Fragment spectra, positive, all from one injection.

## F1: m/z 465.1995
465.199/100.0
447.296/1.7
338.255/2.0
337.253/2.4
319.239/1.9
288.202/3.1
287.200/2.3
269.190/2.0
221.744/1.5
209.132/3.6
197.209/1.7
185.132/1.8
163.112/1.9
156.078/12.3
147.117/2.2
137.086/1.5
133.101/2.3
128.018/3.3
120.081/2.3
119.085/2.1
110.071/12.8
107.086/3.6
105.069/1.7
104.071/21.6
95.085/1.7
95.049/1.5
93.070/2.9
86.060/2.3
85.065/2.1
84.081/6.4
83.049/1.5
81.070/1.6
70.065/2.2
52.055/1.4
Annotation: Ion C24H30N2NaO6+, likely [M+Na]+ of C24H30N2O6; structure open. Another ion of the same compound would help confirm this. Eluted at 216 s.
Fragment ions: 70.065 = C4H8N+ | 81.070 = C6H9+ | 83.049 = C5H7O+ | 84.081 = C5H10N+ | 85.065 = C5H9O+ | 86.060 = C4H8NO+ | 93.070 = C7H9+ | 95.049 = C6H7O+ | 95.085 = C7H11+ | 104.071 = C4H10NO2+ | 105.069 = C8H9+ | 107.086 = C8H11+ | 119.085 = C9H11+ | 120.081 = C8H10N+ | 133.101 = C10H13+ | 147.117 = C11H15+ | 156.078 = C9H11NNa+ | 163.112 = C11H15O+ | 185.132 = C14H17+ | 209.132 = C16H17+ | 269.190 = C19H25O+ | 287.200 = C19H27O2+ | 465.199 = C24H30N2NaO6+ (precursor)

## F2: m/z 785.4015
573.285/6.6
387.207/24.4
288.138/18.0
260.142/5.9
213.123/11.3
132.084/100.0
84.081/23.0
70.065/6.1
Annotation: Ion C38H57N8O8S+, likely [M+H]+ of C38H56N8O8S; structure open. Eluted at 214 s.
Fragment ions: 70.065 = C4H8N+ | 84.081 = C5H10N+ | 132.084 = C6H14NS+
Ranked candidates for C38H56N8O8S [M+H]+: CSCCC(C(=O)NC(CCC(N)=O)C(=O)NC(C(=O)NC(Cc1c[nH]c2ccccc12)C(=O)N1CCCC1C(=O)N1CCCC1C(=O)O)C(C)C)N(C)C (in silico) (0.10) | other (0.90)

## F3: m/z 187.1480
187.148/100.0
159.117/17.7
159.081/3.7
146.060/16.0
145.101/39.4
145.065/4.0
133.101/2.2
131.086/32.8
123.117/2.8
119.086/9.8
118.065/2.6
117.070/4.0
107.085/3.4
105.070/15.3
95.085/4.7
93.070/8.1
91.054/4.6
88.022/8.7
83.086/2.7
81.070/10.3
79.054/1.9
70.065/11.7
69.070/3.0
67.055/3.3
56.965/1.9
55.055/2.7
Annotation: Losses from the precursor: C2H4 to 159.117, C3H6 to 145.101, C4H8 to 131.086, C5H8 to 119.086. By mass alone: 159.117 C12H15+, 145.101 C11H13+, 133.101 C10H13+, 131.086 C10H11+, 119.086 C9H11+, 117.070 C9H9+, 107.085 C8H11+, 105.070 C8H9+, 95.085 C7H11+, 93.070 C7H9+, 91.054 C7H7+, 83.086 C6H11+, 81.070 C6H9+, 69.070 C5H9+, 67.055 C5H7+, 55.055 C4H7+. No formula scored well. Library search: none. Eluted at 214 s.

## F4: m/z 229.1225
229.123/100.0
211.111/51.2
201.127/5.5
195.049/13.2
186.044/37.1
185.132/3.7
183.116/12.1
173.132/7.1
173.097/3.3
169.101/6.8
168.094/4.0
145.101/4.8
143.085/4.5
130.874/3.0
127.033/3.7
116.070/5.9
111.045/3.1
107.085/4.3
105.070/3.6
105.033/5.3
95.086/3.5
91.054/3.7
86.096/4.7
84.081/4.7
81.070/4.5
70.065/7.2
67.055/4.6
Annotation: Losses from the precursor: H2O to 211.111, CO to 201.127, CH2O2 to 183.116, C2H4O2 to 169.101. By mass alone: 173.132 C13H17+, 169.101 C13H13+, 145.101 C11H13+, 143.085 C11H11+, 105.070 C8H9+, 95.086 C7H11+, 91.054 C7H7+, 86.096 C5H12N+, 84.081 C5H10N+, 81.070 C6H9+, 70.065 C4H8N+, 67.055 C5H7+. No formula scored well. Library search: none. Eluted at 215 s.

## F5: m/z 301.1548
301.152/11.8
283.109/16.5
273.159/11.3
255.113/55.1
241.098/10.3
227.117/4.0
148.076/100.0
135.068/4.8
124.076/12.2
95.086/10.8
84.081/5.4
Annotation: Best ion formula, uncertain: C17H21N2O3+. A better scan would help confirm this. Eluted at 218 s.
Fragment ions: 84.081 = C5H10N+ | 95.086 = C7H11+ | 124.076 = C7H10NO+ | 148.076 = C9H10NO+ | 227.117 = C14H15N2O+ | 241.098 = C14H13N2O2+ | 255.113 = C15H15N2O2+ | 273.159 = C16H21N2O2+ | 301.152 = C17H21N2O3+ (precursor)
Ranked candidates for C17H20N2O3 [M+H]+: COc1ccc(C)cc1C=C1N=C(C2CCOCC2)NC1=O (0.07) | CC(C)c1cc(C(=O)N(C)C(C)C(=O)O)c2ccccc2n1 (0.03) | other (0.90)

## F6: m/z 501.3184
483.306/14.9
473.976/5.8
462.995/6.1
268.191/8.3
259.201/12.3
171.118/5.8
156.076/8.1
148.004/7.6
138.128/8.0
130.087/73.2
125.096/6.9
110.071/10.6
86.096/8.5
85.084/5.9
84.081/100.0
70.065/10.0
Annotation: By mass alone: 156.076 C6H10N3O2+, 138.128 C9H16N+, 130.087 C6H12NO2+, 125.096 C8H13O+, 110.071 C5H8N3+, 86.096 C5H12N+, 84.081 C5H10N+, 70.065 C4H8N+. Formula candidates: C25H45N2O8+ 0.24. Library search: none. Eluted at 217 s.

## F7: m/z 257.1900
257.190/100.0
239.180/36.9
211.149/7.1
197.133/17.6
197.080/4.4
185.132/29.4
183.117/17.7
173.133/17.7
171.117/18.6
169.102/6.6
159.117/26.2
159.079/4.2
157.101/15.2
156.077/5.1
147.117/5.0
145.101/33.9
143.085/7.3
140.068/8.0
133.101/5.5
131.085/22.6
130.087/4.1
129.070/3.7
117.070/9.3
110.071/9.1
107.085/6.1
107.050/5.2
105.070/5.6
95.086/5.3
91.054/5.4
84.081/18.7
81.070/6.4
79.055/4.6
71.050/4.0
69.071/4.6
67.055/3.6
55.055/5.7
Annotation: Losses from the precursor: H2O to 239.180, C2H6O to 211.149. By mass alone: 173.133 C13H17+, 171.117 C13H15+, 169.102 C13H13+, 159.117 C12H15+, 157.101 C12H13+, 147.117 C11H15+, 145.101 C11H13+, 143.085 C11H11+, 133.101 C10H13+, 131.085 C10H11+, 129.070 C10H9+, 117.070 C9H9+, 107.085 C8H11+, 107.050 C7H7O+, 105.070 C8H9+, 95.086 C7H11+, 91.054 C7H7+, 81.070 C6H9+, 79.055 C6H7+, 71.050 C4H7O+, 67.055 C5H7+, 55.055 C4H7+. No formula scored well. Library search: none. Eluted at 215 s.

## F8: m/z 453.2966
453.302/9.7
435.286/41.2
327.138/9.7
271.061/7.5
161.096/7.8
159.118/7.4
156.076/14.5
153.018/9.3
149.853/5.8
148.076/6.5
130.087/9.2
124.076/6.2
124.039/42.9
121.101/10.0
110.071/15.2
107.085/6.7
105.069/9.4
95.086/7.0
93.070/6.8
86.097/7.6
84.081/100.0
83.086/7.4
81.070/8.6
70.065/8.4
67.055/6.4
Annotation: Best ion formula, uncertain: C24H41N2O6+. A better scan would help confirm this. Eluted at 217 s.
Fragment ions: 67.055 = C5H7+ | 70.065 = C4H8N+ | 81.070 = C6H9+ | 83.086 = C6H11+ | 84.081 = C5H10N+ | 86.097 = C5H12N+ | 93.070 = C7H9+ | 95.086 = C7H11+ | 105.069 = C8H9+ | 107.085 = C8H11+ | 121.101 = C9H13+ | 124.039 = C6H6NO2+ | 124.076 = C7H10NO+ | 130.087 = C6H12NO2+ | 148.076 = C9H10NO+ | 153.018 = C7H5O4+ | 161.096 = C11H13O+ | 435.286 = C24H39N2O5+

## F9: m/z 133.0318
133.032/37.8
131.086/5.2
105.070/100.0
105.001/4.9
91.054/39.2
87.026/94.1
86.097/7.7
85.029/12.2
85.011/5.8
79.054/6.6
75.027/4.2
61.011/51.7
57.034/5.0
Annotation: Best ion formula, uncertain: C5H9O2S+. Eluted at 215 s.
Fragment ions: 57.034 = C3H5O+ | 61.011 = C2H5S+ | 75.027 = C3H7S+ | 85.011 = C4H5S+ | 85.029 = C4H5O2+ | 87.026 = C4H7S+ | 105.001 = C3H5O2S+ | 133.032 = C5H9O2S+ (precursor)

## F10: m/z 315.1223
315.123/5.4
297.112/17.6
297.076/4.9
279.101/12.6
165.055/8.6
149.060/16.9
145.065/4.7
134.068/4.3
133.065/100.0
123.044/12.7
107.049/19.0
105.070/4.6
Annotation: Tentatively 6-Hydroxyenterolactone, O=C1OCC(Cc2cccc(O)c2)C1Cc1cc(O)ccc1O or a related isomer (C18H18O5, [M+H]+). Eluted at 216 s.
Fragment ions: 105.070 = C8H9+ | 107.049 = C7H7O+ | 123.044 = C7H7O2+ | 133.065 = C9H9O+ | 145.065 = C10H9O+ | 149.060 = C9H9O2+ | 165.055 = C9H9O3+ | 279.101 = C18H15O3+ | 297.112 = C18H17O4+ | 315.123 = C18H19O5+ (precursor)
Ranked candidates for C18H18O5 [M+H]+: 5-Hydroxyenterolactone, O=C1OCC(Cc2cccc(O)c2)C1Cc1cc(O)cc(O)c1 (0.26) | 4'-Hydroxyenterolactone, O=C1OCC(Cc2ccc(O)c(O)c2)C1Cc1cccc(O)c1 (0.10) | 4-Hydroxyenterolactone, O=C1OCC(Cc2cccc(O)c2)C1Cc1ccc(O)c(O)c1 (0.08) | 6'-Hydroxyenterolactone, O=C1OCC(Cc2cc(O)ccc2O)C1Cc1cccc(O)c1 (0.04) | 6-Hydroxyenterolactone, O=C1OCC(Cc2cccc(O)c2)C1Cc1cc(O)ccc1O (0.04) | other (0.48)

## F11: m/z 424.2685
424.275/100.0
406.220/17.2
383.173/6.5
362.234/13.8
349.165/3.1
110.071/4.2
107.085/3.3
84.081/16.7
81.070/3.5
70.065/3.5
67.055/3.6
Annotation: By mass alone: 110.071 C5H8N3+, 107.085 C8H11+, 84.081 C5H10N+, 81.070 C6H9+, 70.065 C4H8N+, 67.055 C5H7+. No formula scored well. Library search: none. Eluted at 210 s.

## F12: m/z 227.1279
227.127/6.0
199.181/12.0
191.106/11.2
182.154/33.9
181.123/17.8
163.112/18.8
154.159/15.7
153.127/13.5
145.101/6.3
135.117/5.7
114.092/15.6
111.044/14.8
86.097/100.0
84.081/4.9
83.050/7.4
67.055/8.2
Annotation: Losses from the precursor: 2 H2O to 191.106, CH2O2 to 181.123, CH2O2 + H2O to 163.112, C2H2O3 to 153.127. By mass alone: 163.112 C11H15O+, 153.127 C10H17O+, 135.117 C10H15+, 111.044 C6H7O2+, 86.097 C5H12N+, 83.050 C5H7O+, 67.055 C5H7+. No formula scored well. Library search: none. Eluted at 211 s.

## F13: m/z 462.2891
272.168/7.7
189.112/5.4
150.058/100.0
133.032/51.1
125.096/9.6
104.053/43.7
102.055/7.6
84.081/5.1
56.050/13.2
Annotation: Best ion formula, uncertain: C23H44NO6S+. Eluted at 213 s.
Fragment ions: 56.050 = C3H6N+ | 84.081 = C5H10N+ | 102.055 = C4H8NO2+ | 104.053 = C4H10NS+ | 125.096 = C8H13O+ | 133.032 = C5H9O2S+ | 150.058 = C5H12NO2S+ | 189.112 = C9H17O4+ | 272.168 = C14H26NO2S+

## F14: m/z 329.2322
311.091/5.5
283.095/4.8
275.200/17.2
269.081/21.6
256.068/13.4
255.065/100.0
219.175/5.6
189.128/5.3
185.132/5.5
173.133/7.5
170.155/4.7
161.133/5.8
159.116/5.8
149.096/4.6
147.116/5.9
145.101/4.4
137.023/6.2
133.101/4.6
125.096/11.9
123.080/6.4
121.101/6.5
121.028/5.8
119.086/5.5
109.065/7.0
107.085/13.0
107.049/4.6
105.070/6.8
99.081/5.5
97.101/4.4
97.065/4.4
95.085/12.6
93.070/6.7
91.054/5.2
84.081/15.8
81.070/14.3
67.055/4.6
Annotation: Losses from the precursor: 3 H2O to 275.200. By mass alone: 125.096 C8H13O+, 123.080 C8H11O+, 121.101 C9H13+, 119.086 C9H11+, 109.065 C7H9O+, 107.085 C8H11+, 105.070 C8H9+, 99.081 C6H11O+, 95.085 C7H11+, 93.070 C7H9+, 91.054 C7H7+, 84.081 C5H10N+, 81.070 C6H9+. No formula scored well. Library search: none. Eluted at 213 s.

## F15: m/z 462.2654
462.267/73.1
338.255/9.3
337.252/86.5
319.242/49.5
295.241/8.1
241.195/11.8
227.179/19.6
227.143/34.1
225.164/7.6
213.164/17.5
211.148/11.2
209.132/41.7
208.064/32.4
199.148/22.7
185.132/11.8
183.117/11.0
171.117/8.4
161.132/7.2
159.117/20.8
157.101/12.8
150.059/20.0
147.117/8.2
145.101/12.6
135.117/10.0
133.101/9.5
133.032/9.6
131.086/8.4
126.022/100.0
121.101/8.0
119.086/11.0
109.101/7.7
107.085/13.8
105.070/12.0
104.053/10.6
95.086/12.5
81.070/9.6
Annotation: Best ion formula, uncertain: C26H40NO4S+. Eluted at 217 s.
Fragment ions: 81.070 = C6H9+ | 95.086 = C7H11+ | 104.053 = C4H10NS+ | 105.070 = C8H9+ | 107.085 = C8H11+ | 109.101 = C8H13+ | 119.086 = C9H11+ | 121.101 = C9H13+ | 126.022 = C2H8NO3S+ | 131.086 = C10H11+ | 133.032 = C5H9O2S+ | 133.101 = C10H13+ | 135.117 = C10H15+ | 145.101 = C11H13+ | 147.117 = C11H15+ | 150.059 = C5H12NO2S+ | 157.101 = C12H13+ | 159.117 = C12H15+ | 161.132 = C12H17+ | 171.117 = C13H15+ | 183.117 = C14H15+ | 185.132 = C14H17+ | 199.148 = C15H19+ | 208.064 = C7H14NO4S+ | 209.132 = C16H17+ | 211.148 = C16H19+ | 213.164 = C16H21+ | 225.164 = C17H21+ | 227.143 = C16H19O+ | 227.179 = C17H23+ | 241.195 = C18H25+ | 295.241 = C22H31+ | 319.242 = C24H31+ | 337.252 = C24H33O+ | 462.267 = C26H40NO4S+ (precursor)

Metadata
Organism: Mus musculus
MS platform: Q Exactive
Material: stool
Latitude and longitude as deposited: 42.06 N, 87.67 W
Sleep: ad libitum
Treatment: MV
Method: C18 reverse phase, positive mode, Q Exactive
Extract: methanol-water (1:1)
Time: post stress
Strain: C57BL/6N
Project: ONR Primary - Stool
MassIVE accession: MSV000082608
